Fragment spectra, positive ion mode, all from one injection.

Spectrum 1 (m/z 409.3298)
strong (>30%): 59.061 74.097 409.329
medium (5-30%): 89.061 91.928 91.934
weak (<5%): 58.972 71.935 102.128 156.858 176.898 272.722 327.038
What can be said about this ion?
Fragments with one fitting formula: 89.061 C4H9O2+, 74.097 C4H12N+, 59.061 C2H7N2+. Tentative formulas, best first: C21H41N6O2+ (score 0.09, explains 54%). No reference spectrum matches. Retention 520 s.

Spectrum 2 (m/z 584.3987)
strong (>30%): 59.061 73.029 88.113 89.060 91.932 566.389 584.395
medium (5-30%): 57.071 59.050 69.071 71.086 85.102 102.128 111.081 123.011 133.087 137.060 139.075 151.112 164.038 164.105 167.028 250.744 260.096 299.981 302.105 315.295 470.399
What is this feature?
Mass differences fit H2O to 566.389. Fragments with one fitting formula: 102.128 C6H16N+, 89.060 C4H9O2+, 88.113 C5H14N+, 85.102 C6H13+, 73.029 C3H5O2+, 71.086 C5H11+, 69.071 C5H9+, 59.061 C2H7N2+, 59.050 C3H7O+, 57.071 C4H9+. Often a marker: 89.060 (polyethylene glycol unit); isomers are possible. No formula scored well. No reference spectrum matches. Retention 520 s.

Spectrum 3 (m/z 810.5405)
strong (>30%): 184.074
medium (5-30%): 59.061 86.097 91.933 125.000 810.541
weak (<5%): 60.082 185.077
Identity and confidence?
Fragments with one fitting formula: 86.097 C5H12N+, 59.061 C2H7N2+. No formula scored well. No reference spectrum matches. Retention 520 s.

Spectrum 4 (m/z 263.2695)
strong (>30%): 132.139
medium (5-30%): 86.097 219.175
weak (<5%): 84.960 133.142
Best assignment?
Tentative composition C14H35N2O2+. (p = 0.78). Retention 521 s.
Assigned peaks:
m/z 132.139 C7H18NO+
m/z 86.097 C5H12N+

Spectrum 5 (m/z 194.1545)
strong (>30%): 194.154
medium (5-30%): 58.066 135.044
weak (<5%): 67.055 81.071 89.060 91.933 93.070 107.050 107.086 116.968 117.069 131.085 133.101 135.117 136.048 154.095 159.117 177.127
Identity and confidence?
C12H20NO+; most likely C12H19NO as [M+H]+. No structure assigned. Retention 522 s.

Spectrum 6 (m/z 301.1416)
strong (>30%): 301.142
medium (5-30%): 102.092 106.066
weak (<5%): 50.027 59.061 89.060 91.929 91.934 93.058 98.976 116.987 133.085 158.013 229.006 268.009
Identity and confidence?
Fragments with one fitting formula: 106.066 C7H8N+, 89.060 C4H9O2+, 59.061 C2H7N2+. Often a marker: 89.060 (polyethylene glycol unit); isomers are possible. No formula scored well. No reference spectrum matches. Retention 522 s.

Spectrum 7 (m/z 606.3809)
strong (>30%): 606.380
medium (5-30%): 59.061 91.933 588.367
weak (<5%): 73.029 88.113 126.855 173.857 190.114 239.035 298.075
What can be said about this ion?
Fragments with one fitting formula: 88.113 C5H14N+, 73.029 C3H5O2+, 59.061 C2H7N2+. No formula scored well. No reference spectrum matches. Retention 525 s.

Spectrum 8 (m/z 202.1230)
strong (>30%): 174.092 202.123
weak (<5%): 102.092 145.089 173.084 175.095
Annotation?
[M+H]+ of C13H15NO; best candidate, uncertain: 6-ethoxy-2,4-dimethylquinoline, CCOc1ccc2nc(C)cc(C)c2c1. (p = 0.66). Retention 527 s.
Ranked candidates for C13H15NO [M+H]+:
6-ethoxy-2,4-dimethylquinoline, CCOc1ccc2nc(C)cc(C)c2c1, p=0.66
not listed, p=0.34
Assigned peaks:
m/z 202.123 C13H16NO+ precursor
m/z 174.092 C11H12NO+ (loss of C2H4)

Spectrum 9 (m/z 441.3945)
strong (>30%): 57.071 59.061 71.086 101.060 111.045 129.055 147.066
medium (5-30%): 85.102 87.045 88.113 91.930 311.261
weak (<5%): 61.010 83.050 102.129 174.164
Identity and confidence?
C27H53O4+; most likely C27H52O4 as [M+H]+. No structure assigned. Class: Fatty Acyls. (p = 0.90). Retention 528 s.
Ranked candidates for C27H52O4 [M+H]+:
CCCCCCCCCCCCCOC(=O)CCCCC(=O)OCCCCCCCC (in silico), p=0.14
not listed, p=0.86
Assigned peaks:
m/z 311.261 C19H35O3+
m/z 147.066 C6H11O4+
m/z 129.055 C6H9O3+
m/z 111.045 C6H7O2+
m/z 101.060 C5H9O2+
m/z 87.045 C4H7O2+
m/z 85.102 C6H13+
m/z 83.050 C5H7O+
m/z 71.086 C5H11+
m/z 57.071 C4H9+

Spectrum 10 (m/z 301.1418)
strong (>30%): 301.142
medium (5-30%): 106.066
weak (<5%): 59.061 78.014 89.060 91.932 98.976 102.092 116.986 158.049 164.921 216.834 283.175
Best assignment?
Fragments with one fitting formula: 106.066 C7H8N+, 89.060 C4H9O2+, 59.061 C2H7N2+. Often a marker: 89.060 (polyethylene glycol unit); isomers are possible. No formula scored well. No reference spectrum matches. Retention 531 s.

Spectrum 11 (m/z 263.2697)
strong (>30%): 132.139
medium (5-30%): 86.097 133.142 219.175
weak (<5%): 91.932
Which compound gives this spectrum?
Tentative composition C14H35N2O2+. (p = 0.78). Retention 532 s.
Assigned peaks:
m/z 132.139 C7H18NO+
m/z 86.097 C5H12N+

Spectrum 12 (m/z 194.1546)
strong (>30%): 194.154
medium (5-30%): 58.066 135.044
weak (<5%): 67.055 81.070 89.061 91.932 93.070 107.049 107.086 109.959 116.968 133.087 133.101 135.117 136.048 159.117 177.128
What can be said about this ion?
C12H20NO+; most likely C12H19NO as [M+H]+. No structure assigned. Retention 532 s.

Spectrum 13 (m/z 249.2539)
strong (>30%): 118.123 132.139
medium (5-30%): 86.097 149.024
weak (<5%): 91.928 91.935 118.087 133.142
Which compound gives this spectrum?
Fragments with one fitting formula: 132.139 C7H18NO+, 118.123 C6H16NO+. No formula scored well. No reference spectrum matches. Retention 533 s.

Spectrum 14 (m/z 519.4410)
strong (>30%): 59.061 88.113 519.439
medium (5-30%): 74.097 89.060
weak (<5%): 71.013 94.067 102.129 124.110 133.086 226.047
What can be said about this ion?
Ion formula C31H60NaO4+; adduct and structure open. Another ion of the same compound would help confirm this. Some main peaks are unassigned, so the spectrum may be mixed. Retention 535 s.

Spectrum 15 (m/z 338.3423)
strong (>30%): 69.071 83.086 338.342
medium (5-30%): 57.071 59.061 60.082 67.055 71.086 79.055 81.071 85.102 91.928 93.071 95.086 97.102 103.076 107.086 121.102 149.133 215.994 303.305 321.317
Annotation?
C22H44NO+; most likely C22H43NO as [M+H]+. No structure assigned. (p = 0.79). Retention 536 s.
Assigned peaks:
m/z 338.342 C22H44NO+ precursor
m/z 321.317 C22H41O+ (loss of NH3)
m/z 303.305 C22H39+ (loss of H2O + NH3)
m/z 149.133 C11H17+
m/z 121.102 C9H13+
m/z 107.086 C8H11+
m/z 97.102 C7H13+
m/z 95.086 C7H11+
m/z 93.071 C7H9+
m/z 85.102 C6H13+
m/z 83.086 C6H11+
m/z 81.071 C6H9+
m/z 79.055 C6H7+
m/z 71.086 C5H11+
m/z 69.071 C5H9+
m/z 67.055 C5H7+
m/z 60.082 C3H10N+
m/z 57.071 C4H9+

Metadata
Organism: Homo sapiens
Acquired on: Q-Exactive
Preparation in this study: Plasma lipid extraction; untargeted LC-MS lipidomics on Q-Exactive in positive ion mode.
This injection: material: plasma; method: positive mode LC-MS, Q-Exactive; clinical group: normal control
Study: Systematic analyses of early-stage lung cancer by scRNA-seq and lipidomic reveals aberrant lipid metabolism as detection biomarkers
